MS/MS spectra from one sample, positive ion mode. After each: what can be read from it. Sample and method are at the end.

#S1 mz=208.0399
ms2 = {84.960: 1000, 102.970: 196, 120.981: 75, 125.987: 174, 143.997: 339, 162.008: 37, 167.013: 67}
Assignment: Likely calcium adduct ion: CaC7H10N3O2+. Observed at 4.5 min.

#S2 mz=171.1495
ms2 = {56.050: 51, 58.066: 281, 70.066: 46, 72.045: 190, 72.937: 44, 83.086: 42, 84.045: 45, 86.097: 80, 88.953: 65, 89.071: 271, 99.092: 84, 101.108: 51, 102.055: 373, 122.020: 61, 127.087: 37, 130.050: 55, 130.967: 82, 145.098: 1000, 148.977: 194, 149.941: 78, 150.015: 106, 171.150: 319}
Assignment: Tentative composition C9H19N2O+. A better scan would help confirm this. Some main peaks are unassigned, so the spectrum may be mixed. Observed at 4.5 min.

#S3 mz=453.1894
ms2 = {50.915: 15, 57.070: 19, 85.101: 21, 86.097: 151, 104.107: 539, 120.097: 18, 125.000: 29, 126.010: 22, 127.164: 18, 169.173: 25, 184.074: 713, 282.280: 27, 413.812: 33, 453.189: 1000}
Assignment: Low-mass fragments fit 104.107 C5H14NO+, 86.097 C5H12N+. Often a marker: 104.107 (choline); isomers are possible. Observed at 4.5 min.

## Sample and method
Organism or sample type: Mus musculus
Mass spectrometer: Q Exactive
Preparation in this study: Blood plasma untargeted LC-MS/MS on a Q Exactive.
Run details: time: 10 weeks; material: blood plasma
Data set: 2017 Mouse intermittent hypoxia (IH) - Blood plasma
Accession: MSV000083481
